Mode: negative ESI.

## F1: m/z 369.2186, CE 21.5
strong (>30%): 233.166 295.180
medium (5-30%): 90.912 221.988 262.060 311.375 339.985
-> Ion formula probably C22H29N2O3-. This scan alone may not settle the call. Retention time: 1487 s.

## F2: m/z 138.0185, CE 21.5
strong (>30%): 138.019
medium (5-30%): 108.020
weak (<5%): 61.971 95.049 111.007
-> Likely inorganic or metal-containing ion. This scan alone may not settle the call. (p = 0.78). Retention time: 1487 s.

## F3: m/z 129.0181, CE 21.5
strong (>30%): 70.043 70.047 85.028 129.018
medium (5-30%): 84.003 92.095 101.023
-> Likely inorganic or metal-containing ion. This scan alone may not settle the call. (p = 0.78) The spectrum may be mixed. Retention time: 1488 s.

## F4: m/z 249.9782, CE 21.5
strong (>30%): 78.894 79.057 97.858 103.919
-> Likely inorganic or metal-containing ion. (p = 0.65) The spectrum may be mixed. Retention time: 1488 s.

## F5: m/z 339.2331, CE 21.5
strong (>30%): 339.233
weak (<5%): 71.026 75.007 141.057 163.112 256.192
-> Ion formula probably C23H31O2-. Retention time: 1488 s.

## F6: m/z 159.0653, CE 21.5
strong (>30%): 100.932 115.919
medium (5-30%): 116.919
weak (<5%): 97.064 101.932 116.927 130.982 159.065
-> Likely inorganic or metal-containing ion. (p = 0.80) The spectrum may be mixed. Retention time: 1488 s.

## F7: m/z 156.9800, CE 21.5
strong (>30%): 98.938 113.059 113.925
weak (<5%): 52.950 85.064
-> Likely inorganic or metal-containing ion. (p = 0.80) The spectrum may be mixed. Retention time: 1489 s.

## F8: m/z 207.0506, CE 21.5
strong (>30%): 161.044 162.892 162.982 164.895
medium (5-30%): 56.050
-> Likely inorganic or metal-containing ion. This scan alone may not settle the call. (p = 0.78) The spectrum may be mixed. Retention time: 1489 s.

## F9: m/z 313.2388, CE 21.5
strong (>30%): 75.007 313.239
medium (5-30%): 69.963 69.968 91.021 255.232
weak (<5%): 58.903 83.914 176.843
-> Ion C18H33O4-, likely [M-H]- of C18H34O4; structure open. Much of the strong signal is not assigned to this ion. Retention time: 1489 s.

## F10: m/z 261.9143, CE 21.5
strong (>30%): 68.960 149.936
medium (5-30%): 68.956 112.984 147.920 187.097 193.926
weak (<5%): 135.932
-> Likely inorganic or metal-containing ion. (p = 0.80). Retention time: 1489 s.

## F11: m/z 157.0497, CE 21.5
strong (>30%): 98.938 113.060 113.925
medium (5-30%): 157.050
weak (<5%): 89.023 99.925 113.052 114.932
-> Likely inorganic or metal-containing ion. (p = 0.80) The spectrum may be mixed. Retention time: 1490 s.

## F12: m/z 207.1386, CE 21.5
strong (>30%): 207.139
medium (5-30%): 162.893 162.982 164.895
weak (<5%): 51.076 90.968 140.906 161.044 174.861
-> Likely inorganic or metal-containing ion. (p = 0.80) The spectrum may be mixed. Retention time: 1490 s.

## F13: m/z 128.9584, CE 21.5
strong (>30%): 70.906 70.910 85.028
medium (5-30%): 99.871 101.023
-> Likely inorganic or metal-containing ion. This scan alone may not settle the call. (p = 0.78) The spectrum may be mixed. Retention time: 1490 s.

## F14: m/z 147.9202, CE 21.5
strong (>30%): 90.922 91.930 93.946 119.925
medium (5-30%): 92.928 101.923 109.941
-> Likely inorganic or metal-containing ion. (p = 0.80). Retention time: 1491 s.

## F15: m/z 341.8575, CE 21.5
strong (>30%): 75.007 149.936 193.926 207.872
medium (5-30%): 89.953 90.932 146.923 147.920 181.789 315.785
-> Likely inorganic or metal-containing ion. (p = 0.80). Retention time: 1491 s.

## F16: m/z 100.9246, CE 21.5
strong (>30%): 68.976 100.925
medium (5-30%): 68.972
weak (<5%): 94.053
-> Likely inorganic or metal-containing ion. This scan alone may not settle the call. (p = 0.78) The spectrum may be mixed. Retention time: 1491 s.

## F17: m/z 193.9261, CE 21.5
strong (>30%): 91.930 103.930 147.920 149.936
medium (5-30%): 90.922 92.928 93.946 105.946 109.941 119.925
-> Likely inorganic or metal-containing ion. (p = 0.80). Retention time: 1492 s.

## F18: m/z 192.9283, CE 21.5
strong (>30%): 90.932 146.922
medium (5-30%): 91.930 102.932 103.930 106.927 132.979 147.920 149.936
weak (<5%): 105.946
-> Likely inorganic or metal-containing ion. (p = 0.80). Retention time: 1492 s.

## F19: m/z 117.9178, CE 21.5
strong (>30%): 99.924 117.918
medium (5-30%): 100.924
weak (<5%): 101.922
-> Likely inorganic or metal-containing ion. This scan alone may not settle the call. (p = 0.78) The spectrum may be mixed. Retention time: 1492 s.

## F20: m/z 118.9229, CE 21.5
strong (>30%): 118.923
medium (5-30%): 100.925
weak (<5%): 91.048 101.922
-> Likely inorganic or metal-containing ion. This scan alone may not settle the call. (p = 0.78) The spectrum may be mixed. Retention time: 1492 s.

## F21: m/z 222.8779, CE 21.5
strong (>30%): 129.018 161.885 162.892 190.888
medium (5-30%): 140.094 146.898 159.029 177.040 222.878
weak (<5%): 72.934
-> Likely inorganic or metal-containing ion. (p = 0.80) The spectrum may be mixed. Retention time: 1492 s.

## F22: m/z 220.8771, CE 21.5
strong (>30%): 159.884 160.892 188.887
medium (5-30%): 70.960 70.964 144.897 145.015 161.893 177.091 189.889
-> Likely inorganic or metal-containing ion. (p = 0.80). Retention time: 1493 s.

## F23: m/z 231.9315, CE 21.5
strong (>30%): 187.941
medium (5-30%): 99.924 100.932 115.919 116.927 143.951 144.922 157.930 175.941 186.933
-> Likely inorganic or metal-containing ion. (p = 0.80). Retention time: 1493 s.

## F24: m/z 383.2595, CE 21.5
strong (>30%): 383.259 [C25H35O3- precursor]
weak (<5%): 163.112 [C11H15O-] 204.821 207.138 [C13H19O2-] 337.220
-> Ion formula probably C25H35O3-. (p = 0.88). Retention time: 1494 s.
Structure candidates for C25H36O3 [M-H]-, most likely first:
- CCOC(c1cc(C)cc(C(C)(C)C)c1O)c1cc(C)cc(C(C)(C)C)c1O 0.14
- something else 0.86

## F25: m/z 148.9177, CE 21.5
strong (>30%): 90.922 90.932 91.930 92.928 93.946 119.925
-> Likely inorganic or metal-containing ion. (p = 0.80). Retention time: 1494 s.

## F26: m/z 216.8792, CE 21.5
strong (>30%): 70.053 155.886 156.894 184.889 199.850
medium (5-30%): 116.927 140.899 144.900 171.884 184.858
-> Likely inorganic or metal-containing ion. (p = 0.80) The spectrum may be mixed. Retention time: 1494 s.

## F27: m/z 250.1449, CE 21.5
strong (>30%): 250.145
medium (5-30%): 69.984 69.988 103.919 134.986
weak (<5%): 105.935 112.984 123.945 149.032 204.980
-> Likely inorganic or metal-containing ion. This scan alone may not settle the call. (p = 0.78). Retention time: 1496 s.

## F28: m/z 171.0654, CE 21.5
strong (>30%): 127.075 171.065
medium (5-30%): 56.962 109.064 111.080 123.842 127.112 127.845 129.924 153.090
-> Losses from the precursor: CO2 to 127.075. Retention time: 1498 s.

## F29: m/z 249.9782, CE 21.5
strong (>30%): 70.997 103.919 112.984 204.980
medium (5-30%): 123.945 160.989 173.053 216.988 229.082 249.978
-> Likely inorganic or metal-containing ion. This scan alone may not settle the call. (p = 0.78) The spectrum may be mixed. Retention time: 1499 s.

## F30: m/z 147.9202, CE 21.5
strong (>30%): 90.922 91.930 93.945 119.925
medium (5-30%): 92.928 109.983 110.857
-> Likely inorganic or metal-containing ion. (p = 0.80). Retention time: 1502 s.

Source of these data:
Species: Solanum lycopersicum
MS platform: Thermo Q Exactive Plus Orbitrap
Study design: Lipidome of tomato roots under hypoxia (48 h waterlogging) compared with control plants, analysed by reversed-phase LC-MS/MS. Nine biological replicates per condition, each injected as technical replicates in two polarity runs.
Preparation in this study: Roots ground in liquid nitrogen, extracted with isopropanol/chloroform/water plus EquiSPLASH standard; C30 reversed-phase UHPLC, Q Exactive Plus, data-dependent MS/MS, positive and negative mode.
Run details: strain: Moneymaker; material: roots; method: C30 reversed phase, negative mode; treatment: hypoxia (48 h waterlogging); extract: isopropanol/chloroform/methanol lipid extraction
Dataset: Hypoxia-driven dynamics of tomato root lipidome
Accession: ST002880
